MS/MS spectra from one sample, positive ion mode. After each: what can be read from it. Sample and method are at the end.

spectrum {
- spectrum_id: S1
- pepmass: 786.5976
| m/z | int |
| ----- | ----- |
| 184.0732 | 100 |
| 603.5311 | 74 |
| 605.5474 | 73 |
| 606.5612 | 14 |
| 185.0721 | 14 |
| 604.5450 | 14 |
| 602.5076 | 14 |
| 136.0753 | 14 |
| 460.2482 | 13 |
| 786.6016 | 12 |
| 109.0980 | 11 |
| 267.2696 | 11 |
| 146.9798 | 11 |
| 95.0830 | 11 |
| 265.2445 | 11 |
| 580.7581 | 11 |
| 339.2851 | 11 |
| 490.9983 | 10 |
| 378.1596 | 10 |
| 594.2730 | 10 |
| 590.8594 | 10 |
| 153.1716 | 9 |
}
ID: Best ion formula, uncertain: C44H85NO8P+. Class: Glycerophospholipids. Estimated probability 0.78. RT 5.6 min.
Annotated peaks: m/z 136.0753 C8H10NO+; m/z 339.2851 C21H39O3+; m/z 602.5076 C38H68NO4+; m/z 603.5311 C39H71O4+; m/z 786.6016 C44H85NO8P+ (precursor)

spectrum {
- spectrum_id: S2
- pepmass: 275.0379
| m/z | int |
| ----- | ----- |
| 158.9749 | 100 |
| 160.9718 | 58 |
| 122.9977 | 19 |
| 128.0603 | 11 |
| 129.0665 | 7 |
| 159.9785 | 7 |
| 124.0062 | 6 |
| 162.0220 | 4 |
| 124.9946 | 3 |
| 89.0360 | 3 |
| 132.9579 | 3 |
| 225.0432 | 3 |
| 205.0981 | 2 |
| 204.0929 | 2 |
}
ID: Best ion formula, uncertain: C16H13Cl2+. Estimated probability 0.65. RT 5.0 min.
Annotated peaks: m/z 122.9977 C7H4Cl+; m/z 128.0603 C10H8+•; m/z 158.9749 C7H5Cl2+

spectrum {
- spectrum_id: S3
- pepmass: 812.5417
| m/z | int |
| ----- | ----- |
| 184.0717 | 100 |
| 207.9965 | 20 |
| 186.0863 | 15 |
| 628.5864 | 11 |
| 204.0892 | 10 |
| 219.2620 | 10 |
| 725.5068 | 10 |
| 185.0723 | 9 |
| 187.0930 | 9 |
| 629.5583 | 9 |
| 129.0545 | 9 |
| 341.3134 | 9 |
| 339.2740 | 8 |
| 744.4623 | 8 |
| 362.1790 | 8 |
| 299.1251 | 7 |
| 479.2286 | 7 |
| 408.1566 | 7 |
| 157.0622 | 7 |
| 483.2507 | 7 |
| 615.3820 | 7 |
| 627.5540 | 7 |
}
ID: Likely the lipid PC 36:5;O2 (C44H78NO10P, [M+H]+). Estimated probability 0.74. RT 5.8 min.
Annotated peaks: m/z 129.0545 C6H9O3+; m/z 186.0863 C5H17NO4P+; m/z 299.1251 C18H19O4+; m/z 725.5068 C41H74O8P+ (C3H5NO2 lost)

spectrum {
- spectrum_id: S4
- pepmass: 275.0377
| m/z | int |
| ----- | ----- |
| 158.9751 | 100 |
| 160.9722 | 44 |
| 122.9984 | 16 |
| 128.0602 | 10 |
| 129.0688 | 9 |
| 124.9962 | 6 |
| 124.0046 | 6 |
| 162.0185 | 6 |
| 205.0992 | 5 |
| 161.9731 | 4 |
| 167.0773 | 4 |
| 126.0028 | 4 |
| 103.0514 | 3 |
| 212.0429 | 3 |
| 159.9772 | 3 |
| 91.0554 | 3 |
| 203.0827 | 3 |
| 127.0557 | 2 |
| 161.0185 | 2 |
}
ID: Best ion formula, uncertain: C16H13Cl2+. Estimated probability 0.65. RT 4.7 min.
Annotated peaks: m/z 122.9984 C7H4Cl+; m/z 128.0602 C10H8+•; m/z 129.0688 C10H9+; m/z 158.9751 C7H5Cl2+; m/z 205.0992 C16H13+ (Cl2 lost)

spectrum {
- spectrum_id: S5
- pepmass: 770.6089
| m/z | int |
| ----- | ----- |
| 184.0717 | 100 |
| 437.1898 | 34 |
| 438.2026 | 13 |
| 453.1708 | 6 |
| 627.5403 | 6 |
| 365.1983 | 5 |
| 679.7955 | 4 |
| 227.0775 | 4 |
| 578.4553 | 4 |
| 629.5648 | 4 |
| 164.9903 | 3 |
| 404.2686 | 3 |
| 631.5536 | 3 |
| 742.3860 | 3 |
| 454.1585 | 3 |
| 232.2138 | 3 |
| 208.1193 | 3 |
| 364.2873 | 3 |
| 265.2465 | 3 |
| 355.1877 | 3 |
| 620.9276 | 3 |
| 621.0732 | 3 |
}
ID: Tentatively the lipid PC O-36:3 (C44H84NO7P, [M+H]+). A better scan would help confirm this. Estimated probability 0.66. RT 6.0 min.
Annotated peaks: m/z 627.5403 C38H76O4P+

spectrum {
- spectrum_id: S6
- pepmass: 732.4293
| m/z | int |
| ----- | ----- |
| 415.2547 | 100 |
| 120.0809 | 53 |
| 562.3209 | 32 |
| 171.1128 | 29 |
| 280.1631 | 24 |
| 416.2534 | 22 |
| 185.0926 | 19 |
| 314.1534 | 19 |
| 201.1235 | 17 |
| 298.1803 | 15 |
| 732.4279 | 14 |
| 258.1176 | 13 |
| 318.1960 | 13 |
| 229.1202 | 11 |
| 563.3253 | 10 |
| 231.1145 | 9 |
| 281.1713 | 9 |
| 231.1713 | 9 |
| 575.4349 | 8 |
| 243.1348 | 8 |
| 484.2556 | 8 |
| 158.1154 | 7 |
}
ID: Ion C36H58N7O9+, likely [M+H]+ of C36H57N7O9; structure open. A better scan would help confirm this. Estimated probability 0.86. RT 4.2 min.
Annotated peaks: m/z 158.1154 C8H16NO2+; m/z 185.0926 C11H11N3+•; m/z 201.1235 C12H15N3+•; m/z 229.1202 C15H17O2+; m/z 231.1145 C18H15+; m/z 231.1713 C16H23O+; m/z 280.1631 C14H22N3O3+; m/z 298.1803 C8H24N7O5+; m/z 415.2547 C24H35N2O4+; m/z 732.4279 C36H58N7O9+ (precursor)

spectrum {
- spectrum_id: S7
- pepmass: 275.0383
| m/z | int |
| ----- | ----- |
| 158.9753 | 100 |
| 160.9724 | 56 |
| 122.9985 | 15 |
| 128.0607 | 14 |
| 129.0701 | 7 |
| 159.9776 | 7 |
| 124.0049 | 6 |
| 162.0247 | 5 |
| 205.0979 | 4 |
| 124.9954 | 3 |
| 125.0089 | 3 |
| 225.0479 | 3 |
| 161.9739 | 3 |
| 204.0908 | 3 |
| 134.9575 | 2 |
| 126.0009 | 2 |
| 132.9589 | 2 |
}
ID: Best ion formula, uncertain: C16H13Cl2+. Estimated probability 0.65. RT 4.9 min.
Annotated peaks: m/z 122.9985 C7H4Cl+; m/z 128.0607 C10H8+•; m/z 158.9753 C7H5Cl2+; m/z 205.0979 C16H13+ (Cl2 lost)

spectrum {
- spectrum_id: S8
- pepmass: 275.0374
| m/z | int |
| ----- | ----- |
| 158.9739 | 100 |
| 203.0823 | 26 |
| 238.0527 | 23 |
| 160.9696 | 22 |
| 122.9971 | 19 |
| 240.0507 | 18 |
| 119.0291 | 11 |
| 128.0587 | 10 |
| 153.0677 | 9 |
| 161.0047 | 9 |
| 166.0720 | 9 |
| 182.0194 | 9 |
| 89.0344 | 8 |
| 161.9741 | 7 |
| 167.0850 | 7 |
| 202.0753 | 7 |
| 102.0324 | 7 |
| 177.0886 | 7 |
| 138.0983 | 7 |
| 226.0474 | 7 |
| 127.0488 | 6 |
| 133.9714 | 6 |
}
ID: Best ion formula, uncertain: C16H13Cl2+. A better scan would help confirm this. RT 4.6 min.

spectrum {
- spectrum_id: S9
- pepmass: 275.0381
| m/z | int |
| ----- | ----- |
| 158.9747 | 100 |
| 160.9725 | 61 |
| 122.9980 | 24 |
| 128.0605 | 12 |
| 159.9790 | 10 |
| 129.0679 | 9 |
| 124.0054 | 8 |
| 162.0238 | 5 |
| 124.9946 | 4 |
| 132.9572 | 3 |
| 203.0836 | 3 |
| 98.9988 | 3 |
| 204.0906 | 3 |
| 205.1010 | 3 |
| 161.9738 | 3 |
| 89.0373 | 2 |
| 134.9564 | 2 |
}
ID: Best ion formula, uncertain: C16H13Cl2+. Estimated probability 0.65. RT 4.9 min.
Annotated peaks: m/z 122.9980 C7H4Cl+; m/z 128.0605 C10H8+•; m/z 129.0679 C10H9+; m/z 158.9747 C7H5Cl2+

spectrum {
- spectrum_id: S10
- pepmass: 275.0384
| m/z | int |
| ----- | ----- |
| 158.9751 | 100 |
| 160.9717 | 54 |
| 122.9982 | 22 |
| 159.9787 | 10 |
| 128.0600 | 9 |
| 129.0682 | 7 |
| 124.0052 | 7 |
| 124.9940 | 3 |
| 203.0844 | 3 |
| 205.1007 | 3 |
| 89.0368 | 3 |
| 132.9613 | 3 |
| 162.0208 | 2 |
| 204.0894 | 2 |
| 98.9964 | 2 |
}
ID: Best ion formula, uncertain: C16H13Cl2+. Estimated probability 0.65. RT 5.1 min.
Annotated peaks: m/z 122.9982 C7H4Cl+; m/z 129.0682 C10H9+; m/z 158.9751 C7H5Cl2+

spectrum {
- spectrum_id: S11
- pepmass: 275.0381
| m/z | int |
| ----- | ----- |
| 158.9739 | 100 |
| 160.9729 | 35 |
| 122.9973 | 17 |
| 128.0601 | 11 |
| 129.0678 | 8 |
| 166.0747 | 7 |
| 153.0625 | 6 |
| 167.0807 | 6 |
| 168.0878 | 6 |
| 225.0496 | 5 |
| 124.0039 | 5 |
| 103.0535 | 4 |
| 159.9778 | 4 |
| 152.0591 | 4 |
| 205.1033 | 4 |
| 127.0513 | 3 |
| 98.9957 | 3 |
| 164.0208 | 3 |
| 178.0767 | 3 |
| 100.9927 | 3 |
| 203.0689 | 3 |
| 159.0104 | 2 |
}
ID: Best ion formula, uncertain: C16H13Cl2+. Estimated probability 0.65. RT 4.7 min.
Annotated peaks: m/z 103.0535 C8H7+; m/z 122.9973 C7H4Cl+; m/z 128.0601 C10H8+•; m/z 129.0678 C10H9+; m/z 158.9739 C7H5Cl2+

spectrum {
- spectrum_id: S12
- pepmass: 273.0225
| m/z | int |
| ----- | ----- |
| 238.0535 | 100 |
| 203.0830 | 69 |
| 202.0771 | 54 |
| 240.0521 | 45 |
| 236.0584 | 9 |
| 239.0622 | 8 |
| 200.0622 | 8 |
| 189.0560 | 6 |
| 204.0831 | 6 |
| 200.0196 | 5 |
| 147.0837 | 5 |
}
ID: Candidate ion formulas, none certain: C16H11Cl2+, score 0.45. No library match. RT 4.4 min.

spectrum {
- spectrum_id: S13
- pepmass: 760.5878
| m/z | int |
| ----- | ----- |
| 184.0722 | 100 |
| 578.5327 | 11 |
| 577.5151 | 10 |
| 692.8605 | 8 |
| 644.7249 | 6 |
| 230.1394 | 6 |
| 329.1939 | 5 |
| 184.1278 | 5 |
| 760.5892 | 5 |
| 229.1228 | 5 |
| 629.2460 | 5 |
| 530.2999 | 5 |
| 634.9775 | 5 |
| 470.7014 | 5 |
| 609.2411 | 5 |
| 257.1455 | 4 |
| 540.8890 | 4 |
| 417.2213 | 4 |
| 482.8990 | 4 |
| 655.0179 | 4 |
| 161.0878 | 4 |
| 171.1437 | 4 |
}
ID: Tentatively the lipid PC 34:1 (C42H82NO8P, [M+H]+). A better scan would help confirm this. Estimated probability 0.65. RT 5.7 min.
Annotated peaks: m/z 577.5151 C37H69O4+

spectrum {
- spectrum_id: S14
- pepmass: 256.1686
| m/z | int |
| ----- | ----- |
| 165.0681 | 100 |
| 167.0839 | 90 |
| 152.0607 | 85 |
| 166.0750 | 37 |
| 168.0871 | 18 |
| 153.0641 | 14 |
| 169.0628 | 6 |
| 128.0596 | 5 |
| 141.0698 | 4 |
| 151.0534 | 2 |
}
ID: Composition C17H22NO+; not identified further. Class: Benzene and substituted derivatives. Estimated probability 1.00. RT 4.5 min.
Annotated peaks: m/z 152.0607 C12H8+•; m/z 166.0750 C13H10+•; m/z 167.0839 C13H11+ (C4H11NO lost); m/z 169.0628 C12H9O+ (C5H13N lost)

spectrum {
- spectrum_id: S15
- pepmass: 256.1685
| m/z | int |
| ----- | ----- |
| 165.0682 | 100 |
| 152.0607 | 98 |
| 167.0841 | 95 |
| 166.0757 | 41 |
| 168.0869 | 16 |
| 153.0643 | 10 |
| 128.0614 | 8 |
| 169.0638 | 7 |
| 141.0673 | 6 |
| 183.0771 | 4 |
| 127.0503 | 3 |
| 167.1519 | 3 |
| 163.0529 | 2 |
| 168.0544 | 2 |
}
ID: Composition C17H22NO+; not identified further. Class: Benzene and substituted derivatives. Estimated probability 1.00. RT 4.4 min.
Annotated peaks: m/z 141.0673 C11H9+; m/z 152.0607 C12H8+•; m/z 166.0757 C13H10+•; m/z 167.0841 C13H11+ (C4H11NO lost); m/z 169.0638 C12H9O+ (C5H13N lost)

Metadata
Organism: Homo sapiens
MS platform: maXis
Study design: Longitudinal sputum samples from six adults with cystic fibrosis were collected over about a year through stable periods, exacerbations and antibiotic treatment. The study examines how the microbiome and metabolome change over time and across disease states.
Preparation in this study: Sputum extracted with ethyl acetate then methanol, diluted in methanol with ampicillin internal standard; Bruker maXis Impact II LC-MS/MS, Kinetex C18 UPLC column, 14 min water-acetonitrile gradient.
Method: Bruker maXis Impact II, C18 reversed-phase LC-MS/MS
Material: sputum
Clinical group: cystic fibrosis
Extract: ethyl acetate and methanol
Dataset: Longitudinal CF Sputum Samples
MassIVE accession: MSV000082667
